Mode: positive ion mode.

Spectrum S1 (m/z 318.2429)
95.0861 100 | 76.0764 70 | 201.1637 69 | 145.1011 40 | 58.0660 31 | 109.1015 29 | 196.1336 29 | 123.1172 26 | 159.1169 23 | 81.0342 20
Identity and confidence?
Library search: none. No formula scored well. Small ions: 159.1169 C12H15+, 123.1172 C9H15+, 109.1015 C8H13+, 95.0861 C7H11+, 81.0342 C5H5O+, 76.0764 C3H10NO+. RT 198 s.

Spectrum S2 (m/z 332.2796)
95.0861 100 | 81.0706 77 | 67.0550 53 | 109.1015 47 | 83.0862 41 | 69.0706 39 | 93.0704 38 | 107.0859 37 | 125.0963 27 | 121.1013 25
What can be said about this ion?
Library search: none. No formula scored well. Small ions: 125.0963 C8H13O+, 121.1013 C9H13+, 109.1015 C8H13+, 107.0859 C8H11+, 95.0861 C7H11+, 93.0704 C7H9+, 83.0862 C6H11+, 81.0706 C6H9+, 69.0706 C5H9+. RT 200 s.

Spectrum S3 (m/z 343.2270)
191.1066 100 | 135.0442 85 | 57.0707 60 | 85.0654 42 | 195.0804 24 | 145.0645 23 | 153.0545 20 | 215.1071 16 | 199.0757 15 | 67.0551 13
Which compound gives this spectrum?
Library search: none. No formula scored well. Small ions: 85.0654 C5H9O+. RT 202 s.

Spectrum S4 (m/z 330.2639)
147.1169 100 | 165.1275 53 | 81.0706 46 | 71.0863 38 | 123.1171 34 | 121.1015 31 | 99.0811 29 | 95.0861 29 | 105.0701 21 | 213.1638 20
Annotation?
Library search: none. No formula scored well. Small ions: 123.1171 C9H15+, 121.1015 C9H13+, 105.0701 C8H9+, 99.0811 C6H11O+, 95.0861 C7H11+, 81.0706 C6H9+. RT 203 s.

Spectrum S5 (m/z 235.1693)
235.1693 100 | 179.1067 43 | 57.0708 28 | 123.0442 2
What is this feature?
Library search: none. No formula scored well. Small ions: 123.0442 C7H7O2+. RT 204 s.

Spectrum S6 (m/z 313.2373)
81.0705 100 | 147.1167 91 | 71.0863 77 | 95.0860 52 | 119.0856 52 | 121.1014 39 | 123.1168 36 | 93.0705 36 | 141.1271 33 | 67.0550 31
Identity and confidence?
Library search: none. No formula scored well. Small ions: 123.1168 C9H15+, 121.1014 C9H13+, 95.0860 C7H11+, 93.0705 C7H9+, 81.0705 C6H9+. RT 206 s.

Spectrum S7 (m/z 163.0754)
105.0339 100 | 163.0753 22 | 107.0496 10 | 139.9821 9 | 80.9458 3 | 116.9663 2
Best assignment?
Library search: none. No formula scored well. Small ions: 107.0496 C7H7O+. RT 206 s.

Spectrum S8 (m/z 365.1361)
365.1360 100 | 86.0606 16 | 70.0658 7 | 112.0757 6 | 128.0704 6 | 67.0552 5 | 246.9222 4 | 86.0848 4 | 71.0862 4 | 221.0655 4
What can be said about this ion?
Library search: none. No formula scored well. Small ions: 112.0757 C6H10NO+, 86.0606 C4H8NO+, 71.0862 C5H11+, 70.0658 C4H8N+. Commonly read as 70.0658 (proline immonium), though other structures fit. RT 209 s.

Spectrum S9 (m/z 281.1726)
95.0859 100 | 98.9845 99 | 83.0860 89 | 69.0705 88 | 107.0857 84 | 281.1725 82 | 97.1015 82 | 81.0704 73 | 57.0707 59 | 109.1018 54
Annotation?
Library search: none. No formula scored well. Small ions: 109.1018 C8H13+, 97.1015 C7H13+, 95.0859 C7H11+, 83.0860 C6H11+, 81.0704 C6H9+, 69.0705 C5H9+. RT 213 s.

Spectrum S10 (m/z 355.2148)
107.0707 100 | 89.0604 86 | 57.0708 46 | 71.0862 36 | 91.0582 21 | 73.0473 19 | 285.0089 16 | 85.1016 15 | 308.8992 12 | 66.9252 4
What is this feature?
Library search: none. No formula scored well. Small ions: 107.0707 C4H11O3+, 89.0604 C4H9O2+, 85.1016 C6H13+, 71.0862 C5H11+. Commonly read as 89.0604 (polyethylene glycol unit), though other structures fit. RT 221 s.

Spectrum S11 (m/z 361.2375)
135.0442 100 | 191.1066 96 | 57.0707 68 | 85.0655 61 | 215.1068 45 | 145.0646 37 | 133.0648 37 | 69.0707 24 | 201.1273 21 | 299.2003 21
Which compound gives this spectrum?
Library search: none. No formula scored well. Small ions: 133.0648 C9H9O+, 85.0655 C5H9O+. RT 223 s.

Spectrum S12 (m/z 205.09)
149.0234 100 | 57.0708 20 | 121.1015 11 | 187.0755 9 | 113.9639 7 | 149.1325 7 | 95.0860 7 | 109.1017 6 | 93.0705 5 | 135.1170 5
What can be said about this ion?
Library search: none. No formula scored well. Small ions: 109.1017 C8H13+, 95.0860 C7H11+. RT 224 s.

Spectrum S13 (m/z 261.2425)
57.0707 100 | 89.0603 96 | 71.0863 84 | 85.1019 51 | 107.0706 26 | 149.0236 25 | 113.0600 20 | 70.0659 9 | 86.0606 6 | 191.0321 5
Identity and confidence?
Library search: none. No formula scored well. Small ions: 107.0706 C4H11O3+, 89.0603 C4H9O2+, 85.1019 C6H13+, 71.0863 C5H11+. Commonly read as 89.0603 (polyethylene glycol unit), though other structures fit. RT 224 s.

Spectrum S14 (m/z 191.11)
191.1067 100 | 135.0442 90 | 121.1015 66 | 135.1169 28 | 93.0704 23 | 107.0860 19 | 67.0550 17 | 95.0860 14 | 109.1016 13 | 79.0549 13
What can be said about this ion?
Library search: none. No formula scored well. RT 225 s.

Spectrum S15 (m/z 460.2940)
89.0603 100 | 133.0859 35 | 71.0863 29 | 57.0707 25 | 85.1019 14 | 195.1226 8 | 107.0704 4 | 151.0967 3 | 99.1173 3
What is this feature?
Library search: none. No formula scored well. Small ions: 133.0859 C6H13O3+, 89.0603 C4H9O2+, 85.1019 C6H13+. Commonly read as 133.0859 (polyethylene glycol unit), 89.0603 (polyethylene glycol unit), though other structures fit. RT 229 s.

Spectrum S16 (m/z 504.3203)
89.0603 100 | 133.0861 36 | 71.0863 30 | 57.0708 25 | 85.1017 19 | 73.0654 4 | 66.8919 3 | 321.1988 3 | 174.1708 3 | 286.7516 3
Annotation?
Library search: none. No formula scored well. Small ions: 133.0861 C6H13O3+, 89.0603 C4H9O2+, 85.1017 C6H13+, 71.0863 C5H11+. Commonly read as 133.0861 (polyethylene glycol unit), 89.0603 (polyethylene glycol unit), though other structures fit. RT 231 s.

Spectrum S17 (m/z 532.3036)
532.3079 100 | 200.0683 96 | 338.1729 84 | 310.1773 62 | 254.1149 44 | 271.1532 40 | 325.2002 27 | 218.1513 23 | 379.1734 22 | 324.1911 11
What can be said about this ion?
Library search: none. No formula scored well. RT 233 s.

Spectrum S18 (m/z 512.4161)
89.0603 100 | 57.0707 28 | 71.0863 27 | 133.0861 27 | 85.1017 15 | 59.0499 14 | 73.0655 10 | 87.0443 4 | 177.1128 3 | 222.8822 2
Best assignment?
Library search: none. No formula scored well. Small ions: 133.0861 C6H13O3+, 89.0603 C4H9O2+, 85.1017 C6H13+, 73.0655 C4H9O+, 71.0863 C5H11+. Commonly read as 133.0861 (polyethylene glycol unit), 89.0603 (polyethylene glycol unit), though other structures fit. RT 238 s.

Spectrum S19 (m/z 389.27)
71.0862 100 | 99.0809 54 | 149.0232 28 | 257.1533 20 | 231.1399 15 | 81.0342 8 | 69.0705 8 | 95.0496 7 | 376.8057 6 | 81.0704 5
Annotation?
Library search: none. No formula scored well. Small ions: 99.0809 C6H11O+, 95.0496 C6H7O+, 81.0704 C6H9+, 81.0342 C5H5O+, 71.0862 C5H11+, 69.0705 C5H9+. RT 239 s.

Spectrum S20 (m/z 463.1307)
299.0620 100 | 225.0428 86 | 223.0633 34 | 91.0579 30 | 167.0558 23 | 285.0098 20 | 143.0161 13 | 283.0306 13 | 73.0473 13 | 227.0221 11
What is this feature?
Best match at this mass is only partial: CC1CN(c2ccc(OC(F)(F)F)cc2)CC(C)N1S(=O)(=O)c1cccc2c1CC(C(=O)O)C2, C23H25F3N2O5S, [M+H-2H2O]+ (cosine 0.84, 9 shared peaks). No formula scored well. RT 246 s.

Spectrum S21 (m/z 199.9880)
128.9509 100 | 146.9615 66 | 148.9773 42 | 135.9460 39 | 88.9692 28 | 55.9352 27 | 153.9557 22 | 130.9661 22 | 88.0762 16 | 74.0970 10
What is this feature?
Likely inorganic or metal-containing ion. RT 248 s.

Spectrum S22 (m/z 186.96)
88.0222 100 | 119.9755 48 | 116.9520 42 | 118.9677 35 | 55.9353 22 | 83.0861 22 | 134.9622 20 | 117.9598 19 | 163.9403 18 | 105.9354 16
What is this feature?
Likely inorganic or metal-containing ion. RT 249 s.

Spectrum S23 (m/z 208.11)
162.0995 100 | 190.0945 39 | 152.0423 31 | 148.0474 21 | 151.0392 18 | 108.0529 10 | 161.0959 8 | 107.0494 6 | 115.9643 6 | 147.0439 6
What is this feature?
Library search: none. No formula scored well. Small ions: 151.0392 C8H7O3+, 107.0494 C7H7O+. RT 266 s.

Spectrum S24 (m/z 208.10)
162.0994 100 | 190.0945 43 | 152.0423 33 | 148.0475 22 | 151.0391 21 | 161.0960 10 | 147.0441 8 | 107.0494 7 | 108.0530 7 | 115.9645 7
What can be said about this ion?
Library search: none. No formula scored well. RT 269 s.

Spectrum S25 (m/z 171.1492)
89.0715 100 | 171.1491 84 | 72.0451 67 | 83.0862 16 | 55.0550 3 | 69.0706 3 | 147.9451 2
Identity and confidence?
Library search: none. No formula scored well. Small ions: 89.0715 C3H9N2O+, 83.0862 C6H11+, 72.0451 C3H6NO+. RT 274 s.

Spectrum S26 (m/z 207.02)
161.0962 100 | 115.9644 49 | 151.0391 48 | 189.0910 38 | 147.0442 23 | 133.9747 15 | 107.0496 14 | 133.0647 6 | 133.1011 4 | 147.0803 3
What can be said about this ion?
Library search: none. No formula scored well. Small ions: 107.0496 C7H7O+. RT 309 s.

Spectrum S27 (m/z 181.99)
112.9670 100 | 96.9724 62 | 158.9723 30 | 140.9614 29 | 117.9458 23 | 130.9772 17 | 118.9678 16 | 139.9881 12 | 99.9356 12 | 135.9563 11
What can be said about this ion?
Likely inorganic or metal-containing ion. RT 349 s.

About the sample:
Organism or sample type: Penicillium sp.
Acquired on: Q-Exactive Plus
Study design: Penicillium sp. was grown on potato dextrose broth that had been depleted by solid-phase extraction, over successive generations. The design probes how depleted medium affects metabolite production.
Preparation in this study: Q-Exactive Plus, data-dependent MS2, positive mode.
This injection: method: Q-Exactive Plus, ddMS2, positive mode; medium: potato dextrose broth, SPE-depleted
Dataset: Penicillium sp SPE DepletedMedia
